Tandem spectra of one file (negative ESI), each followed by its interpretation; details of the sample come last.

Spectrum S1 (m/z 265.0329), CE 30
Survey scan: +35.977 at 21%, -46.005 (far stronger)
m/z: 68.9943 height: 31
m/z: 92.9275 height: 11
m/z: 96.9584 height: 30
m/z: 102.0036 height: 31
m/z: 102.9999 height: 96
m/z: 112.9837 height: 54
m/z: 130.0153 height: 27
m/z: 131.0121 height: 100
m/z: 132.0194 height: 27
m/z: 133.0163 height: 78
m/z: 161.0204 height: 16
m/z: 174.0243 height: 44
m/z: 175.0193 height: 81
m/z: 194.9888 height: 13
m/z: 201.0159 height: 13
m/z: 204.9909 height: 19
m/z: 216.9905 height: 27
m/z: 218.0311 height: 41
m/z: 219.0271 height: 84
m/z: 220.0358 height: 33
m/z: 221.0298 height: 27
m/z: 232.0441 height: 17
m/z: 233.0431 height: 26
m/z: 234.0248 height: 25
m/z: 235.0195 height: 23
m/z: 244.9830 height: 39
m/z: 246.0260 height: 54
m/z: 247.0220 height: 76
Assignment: Losses from the precursor: CH2O to 235.0195, CH2O2 + H2O to 201.0159. tR 1098 s.

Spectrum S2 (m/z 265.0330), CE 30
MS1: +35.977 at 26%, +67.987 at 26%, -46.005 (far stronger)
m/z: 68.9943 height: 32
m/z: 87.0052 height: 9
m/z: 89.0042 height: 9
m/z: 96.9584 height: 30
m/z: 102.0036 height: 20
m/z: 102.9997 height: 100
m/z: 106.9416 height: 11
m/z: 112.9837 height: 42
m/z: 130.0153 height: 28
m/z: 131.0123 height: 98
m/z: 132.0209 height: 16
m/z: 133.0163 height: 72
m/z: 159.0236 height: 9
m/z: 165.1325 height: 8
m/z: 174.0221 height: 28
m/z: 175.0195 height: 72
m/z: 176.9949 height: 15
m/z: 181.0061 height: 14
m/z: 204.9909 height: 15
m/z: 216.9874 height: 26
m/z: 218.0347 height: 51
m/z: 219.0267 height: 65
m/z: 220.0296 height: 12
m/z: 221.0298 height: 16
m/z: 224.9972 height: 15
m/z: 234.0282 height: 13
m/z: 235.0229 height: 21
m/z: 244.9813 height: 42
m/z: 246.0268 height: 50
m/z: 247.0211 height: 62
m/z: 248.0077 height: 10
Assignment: Losses from the precursor: H2O to 247.0211, CH2O2 to 219.0267. tR 1065 s.

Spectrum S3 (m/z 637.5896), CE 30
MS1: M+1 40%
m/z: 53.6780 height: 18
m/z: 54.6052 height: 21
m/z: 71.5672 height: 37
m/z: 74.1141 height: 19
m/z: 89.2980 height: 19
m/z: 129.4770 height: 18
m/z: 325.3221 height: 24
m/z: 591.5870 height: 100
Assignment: Tentative composition C39H77N2O4-. A better scan would help confirm this. Much of the strong signal is not assigned to this ion. tR 1074 s.

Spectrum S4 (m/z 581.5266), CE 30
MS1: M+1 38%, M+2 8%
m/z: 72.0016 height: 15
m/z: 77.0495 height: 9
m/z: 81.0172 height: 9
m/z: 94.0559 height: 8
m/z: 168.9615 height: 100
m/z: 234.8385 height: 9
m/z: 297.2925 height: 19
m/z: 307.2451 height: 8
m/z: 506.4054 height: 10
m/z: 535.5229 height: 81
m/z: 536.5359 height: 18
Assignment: Reads as inorganic or metal-containing ion. Estimated probability 0.80. tR 1079 s.

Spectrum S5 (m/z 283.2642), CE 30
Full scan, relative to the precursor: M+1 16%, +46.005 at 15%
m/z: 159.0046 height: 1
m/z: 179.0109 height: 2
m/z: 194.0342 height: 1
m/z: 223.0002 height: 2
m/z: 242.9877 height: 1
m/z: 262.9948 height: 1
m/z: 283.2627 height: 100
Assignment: Composition C18H35O2-; not identified further. tR 1095 s.

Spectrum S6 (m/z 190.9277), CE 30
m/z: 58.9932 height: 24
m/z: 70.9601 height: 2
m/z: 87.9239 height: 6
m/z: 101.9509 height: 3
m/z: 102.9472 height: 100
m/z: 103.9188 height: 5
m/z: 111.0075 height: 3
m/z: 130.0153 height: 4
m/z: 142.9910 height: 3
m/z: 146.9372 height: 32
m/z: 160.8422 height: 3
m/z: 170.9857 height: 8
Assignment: Reads as inorganic or metal-containing ion. Estimated probability 0.80. tR 1081 s.

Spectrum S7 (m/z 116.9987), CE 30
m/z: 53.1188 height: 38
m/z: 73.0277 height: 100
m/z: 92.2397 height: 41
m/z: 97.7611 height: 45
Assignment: Reads as inorganic or metal-containing ion. A better scan would help confirm this. Estimated probability 0.78. tR 1107 s.

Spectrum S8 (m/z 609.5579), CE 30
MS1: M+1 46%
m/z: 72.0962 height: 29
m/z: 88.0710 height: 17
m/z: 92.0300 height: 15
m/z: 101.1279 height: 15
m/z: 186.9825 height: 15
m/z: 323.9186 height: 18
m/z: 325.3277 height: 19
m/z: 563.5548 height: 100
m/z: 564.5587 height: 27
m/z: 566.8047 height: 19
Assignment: Tentative composition C37H73N2O4-. Much of the strong signal is not assigned to this ion. tR 1102 s.

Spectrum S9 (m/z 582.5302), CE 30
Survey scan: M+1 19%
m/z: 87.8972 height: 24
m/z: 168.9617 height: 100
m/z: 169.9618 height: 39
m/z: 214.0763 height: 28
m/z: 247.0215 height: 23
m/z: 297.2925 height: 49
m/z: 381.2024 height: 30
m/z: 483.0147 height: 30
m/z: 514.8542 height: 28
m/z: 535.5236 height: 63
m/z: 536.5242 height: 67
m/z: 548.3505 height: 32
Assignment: Reads as inorganic or metal-containing ion. Estimated probability 0.80. tR 1075 s.

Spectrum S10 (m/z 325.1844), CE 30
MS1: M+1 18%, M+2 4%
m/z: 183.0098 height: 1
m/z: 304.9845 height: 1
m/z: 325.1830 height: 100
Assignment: Ion C18H29O3S-, likely [M-H]- of C18H30O3S; structure open. A better scan would help confirm this. Estimated probability 0.71. tR 1073 s.
Possible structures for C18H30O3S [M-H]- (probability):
  28% Dodecylbenzenesulfonic acid, CCCCCCCCCCCCc1ccc(S(=O)(=O)O)cc1
  6% 4-dodecan-3-ylbenzenesulfonic acid, CCCCCCCCCC(CC)c1ccc(S(=O)(=O)O)cc1
  6% 2-dodecylbenzenesulfonic acid, CCCCCCCCCCCCc1ccccc1S(=O)(=O)O
  60% none of these
Peak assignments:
  183.0098 = C8H7O3S-
  325.1830 = precursor

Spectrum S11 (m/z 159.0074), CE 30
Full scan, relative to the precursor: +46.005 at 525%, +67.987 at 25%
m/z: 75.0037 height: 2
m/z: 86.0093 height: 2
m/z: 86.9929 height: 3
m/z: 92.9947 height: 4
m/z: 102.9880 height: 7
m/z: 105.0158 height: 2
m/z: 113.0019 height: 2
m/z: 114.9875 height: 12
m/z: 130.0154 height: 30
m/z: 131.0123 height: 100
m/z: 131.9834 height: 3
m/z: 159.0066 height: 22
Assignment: Ion C9H3O3-, likely [M-H]- of C9H4O3; structure open. Estimated probability 0.84. tR 1078 s.

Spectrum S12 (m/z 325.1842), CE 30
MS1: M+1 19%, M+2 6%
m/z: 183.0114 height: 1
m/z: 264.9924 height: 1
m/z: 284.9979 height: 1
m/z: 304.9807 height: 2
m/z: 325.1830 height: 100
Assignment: Tentative composition C18H29O3S-. The call may need more than this one scan. tR 1105 s.

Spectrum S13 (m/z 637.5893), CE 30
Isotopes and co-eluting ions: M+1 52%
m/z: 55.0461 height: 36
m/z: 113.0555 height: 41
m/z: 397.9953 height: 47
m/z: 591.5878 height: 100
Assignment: Tentative composition C39H77N2O4-. A better scan would help confirm this. tR 1095 s.

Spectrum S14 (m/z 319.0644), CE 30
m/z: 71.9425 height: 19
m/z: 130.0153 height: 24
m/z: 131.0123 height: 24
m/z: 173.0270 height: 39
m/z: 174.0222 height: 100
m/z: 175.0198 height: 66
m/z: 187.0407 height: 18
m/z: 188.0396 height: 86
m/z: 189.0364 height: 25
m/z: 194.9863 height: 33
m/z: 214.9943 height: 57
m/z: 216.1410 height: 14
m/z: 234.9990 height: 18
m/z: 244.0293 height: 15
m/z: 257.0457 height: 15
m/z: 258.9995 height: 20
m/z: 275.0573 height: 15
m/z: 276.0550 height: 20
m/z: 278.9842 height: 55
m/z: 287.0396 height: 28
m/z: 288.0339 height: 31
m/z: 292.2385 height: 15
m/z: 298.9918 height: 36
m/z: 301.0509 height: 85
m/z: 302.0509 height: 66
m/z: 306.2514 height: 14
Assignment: Losses from the precursor: H2O to 301.0509, C2H5NO2 to 244.0293. tR 1072 s.

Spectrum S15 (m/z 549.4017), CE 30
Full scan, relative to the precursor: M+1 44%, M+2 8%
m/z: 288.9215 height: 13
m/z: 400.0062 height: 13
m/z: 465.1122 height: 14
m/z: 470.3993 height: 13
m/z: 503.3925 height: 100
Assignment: Losses from the precursor: CH2O2 to 503.3925. Ranked ion formulas (unconfirmed): C29H57O9- (41% of fragment height). tR 1087 s.

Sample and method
Sample origin: Homo sapiens
Acquired on: Agilent 6545 QTOF
Study design: Metabolomic profiling of triple-negative breast cancer MDA-MB-231 cells with or without knockdown of the histone demethylase KDM2B. Control (empty vector) and shKDM2B cells were compared, with four biological replicates each, in positive and negative ionization modes.
Preparation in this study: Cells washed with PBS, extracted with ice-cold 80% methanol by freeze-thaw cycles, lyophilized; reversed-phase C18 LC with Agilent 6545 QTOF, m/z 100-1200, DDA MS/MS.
Extract: 80% methanol
Genotype: KDM2B knockdown (shKDM2B)
Strain: MDA-MB-231
Material: breast cancer cells
Study: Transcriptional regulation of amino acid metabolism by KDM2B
